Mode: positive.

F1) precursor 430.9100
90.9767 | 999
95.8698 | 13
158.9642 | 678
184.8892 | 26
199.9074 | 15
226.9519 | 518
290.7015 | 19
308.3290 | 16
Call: Likely inorganic or metal-containing ion. Confidence 0.80. Eluted at 550 s.

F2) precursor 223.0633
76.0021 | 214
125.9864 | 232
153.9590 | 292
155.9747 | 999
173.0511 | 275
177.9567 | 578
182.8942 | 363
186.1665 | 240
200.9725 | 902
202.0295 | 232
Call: Likely metal adduct ion. Confidence 0.56. Eluted at 532 s.

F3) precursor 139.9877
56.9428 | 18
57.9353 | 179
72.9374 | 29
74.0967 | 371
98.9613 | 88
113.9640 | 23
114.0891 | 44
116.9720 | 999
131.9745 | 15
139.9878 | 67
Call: Likely inorganic or metal-containing ion. This scan alone may not settle the call. Confidence 0.73. Eluted at 533 s.

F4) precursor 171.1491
55.0547 | 33
71.9346 | 14
72.0447 | 585 C3H6NO+ (C6H13N lost)
72.9375 | 19
80.0285 | 15
83.0857 | 196 C6H11+ (C3H8N2O lost)
88.0214 | 14
89.0711 | 847 C3H9N2O+ (C6H10 lost)
90.9476 | 15
92.0498 | 18
93.0575 | 19
100.1121 | 72 C6H14N+ (C3H5NO lost)
116.9718 | 72
128.1442 | 14
130.9660 | 17
147.9691 | 22
148.9772 | 24
171.1493 | 999 C9H19N2O+ precursor
Call: Tentatively 3-Cyclohexyl-1,1-dimethylurea, CN(C)C(=O)NC1CCCCC1 (C9H18N2O, [M+H]+). Confidence 0.59. Eluted at 536 s.
Structure candidates for C9H18N2O [M+H]+, most likely first: 0.59 3-Cyclohexyl-1,1-dimethylurea, CN(C)C(=O)NC1CCCCC1; 0.41 not listed

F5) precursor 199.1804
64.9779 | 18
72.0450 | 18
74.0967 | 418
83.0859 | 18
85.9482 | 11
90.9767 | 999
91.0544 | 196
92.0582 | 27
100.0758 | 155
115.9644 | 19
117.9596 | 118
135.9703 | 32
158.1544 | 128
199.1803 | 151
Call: Tentative composition C11H23N2O+. Some main peaks are unassigned, so the spectrum may be mixed. Eluted at 553 s.

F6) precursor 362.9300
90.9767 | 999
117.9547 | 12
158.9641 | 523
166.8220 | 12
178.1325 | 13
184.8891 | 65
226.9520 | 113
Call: Likely inorganic or metal-containing ion. Confidence 0.80. Eluted at 545 s.

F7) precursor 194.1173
58.0656 | 173 C3H8N+ (C8H8O2 lost)
107.0492 | 21
111.9682 | 20
130.9674 | 17
135.0441 | 624 C8H7O2+ (C3H9N lost)
148.9768 | 30
149.0611 | 25
194.1177 | 999 C11H16NO2+ precursor
Call: [M]+ of C11H16NO2; a weak lead is (4-carboxyphenyl)methyl-trimethylazanium, C[N+](C)(C)Cc1ccc(C(=O)O)cc1 or something close to it. Confidence 0.52. Eluted at 555 s.
Structure candidates for C11H16NO2 [M]+, most likely first: 0.35 (4-carboxyphenyl)methyl-trimethylazanium, C[N+](C)(C)Cc1ccc(C(=O)O)cc1; 0.06 (3-carboxyphenyl)methyl-trimethylazanium, C[N+](C)(C)Cc1cccc(C(=O)O)c1; 0.59 not listed

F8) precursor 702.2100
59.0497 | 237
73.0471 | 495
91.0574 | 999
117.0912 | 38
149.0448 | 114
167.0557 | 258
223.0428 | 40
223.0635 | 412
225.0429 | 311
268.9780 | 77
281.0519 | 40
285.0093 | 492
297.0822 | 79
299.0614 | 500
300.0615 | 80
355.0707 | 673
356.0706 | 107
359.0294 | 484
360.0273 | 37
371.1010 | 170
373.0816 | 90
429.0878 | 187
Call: Likely siloxane background ion. Confidence 0.95. Eluted at 556 s.

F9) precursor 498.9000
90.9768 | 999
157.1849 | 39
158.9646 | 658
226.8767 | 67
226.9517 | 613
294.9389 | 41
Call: Reads as salt cluster ion (C7H3O10F6Na6+). Confidence 0.96. Eluted at 537 s.

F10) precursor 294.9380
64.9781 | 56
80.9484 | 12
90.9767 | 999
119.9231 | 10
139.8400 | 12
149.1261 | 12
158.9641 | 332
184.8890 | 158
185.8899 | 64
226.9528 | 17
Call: Likely inorganic or metal-containing ion. Confidence 0.80. Eluted at 534 s.

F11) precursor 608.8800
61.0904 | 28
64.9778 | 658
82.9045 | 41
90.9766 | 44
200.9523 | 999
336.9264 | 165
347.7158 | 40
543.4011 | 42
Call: Likely inorganic or metal-containing ion. Confidence 0.80. Eluted at 538 s.

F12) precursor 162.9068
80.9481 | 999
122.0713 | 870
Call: Likely inorganic or metal-containing ion. This scan alone may not settle the call. Confidence 0.63. Eluted at 548 s.

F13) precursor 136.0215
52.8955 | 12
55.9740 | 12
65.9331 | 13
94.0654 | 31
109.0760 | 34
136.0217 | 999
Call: Tentative composition C7H6NS+. Eluted at 535 s.

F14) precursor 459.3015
57.0704 | 121 C4H9+
164.1724 | 35
199.2050 | 33
235.0521 | 399 C12H12O3P+
236.8404 | 29
291.1140 | 519 C16H20O3P+ (C12H24 lost)
347.1770 | 999 C20H28O3P+ (C8H16 lost)
348.1814 | 60
399.4399 | 31
403.2417 | 123 C24H36O3P+ (C4H8 lost)
Call: C28H44O3P+; most likely C28H43O3P as [M+H]+. No structure assigned. Likely class: Benzene and substituted derivatives. Confidence 0.90. Eluted at 549 s.
Structure candidates for C28H43O3P [M+H]+, most likely first: 0.49 bis(2,4-ditert-butylphenyl) hydrogen phosphite, CC(C)(C)c1ccc(OP(O)Oc2ccc(C(C)(C)C)cc2C(C)(C)C)c(C(C)(C)C)c1; 0.03 bis(3,5-ditert-butylphenyl) hydrogen phosphite, CC(C)(C)c1cc(OP(O)Oc2cc(C(C)(C)C)cc(C(C)(C)C)c2)cc(C(C)(C)C)c1; 0.03 bis(3,4-ditert-butylphenyl) hydrogen phosphite, CC(C)(C)c1ccc(OP(O)Oc2ccc(C(C)(C)C)c(C(C)(C)C)c2)cc1C(C)(C)C; 0.45 not listed

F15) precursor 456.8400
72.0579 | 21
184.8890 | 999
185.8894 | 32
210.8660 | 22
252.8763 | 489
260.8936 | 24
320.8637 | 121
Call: Likely inorganic or metal-containing ion. Confidence 0.80. Eluted at 532 s.

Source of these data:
Source: Rattus norvegicus
Instrument: Q Exactive
Preparation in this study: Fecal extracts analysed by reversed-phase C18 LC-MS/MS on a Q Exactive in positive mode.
Treatment: control diet
Material: feces
Data set: ONR Primary - Rat - fecal
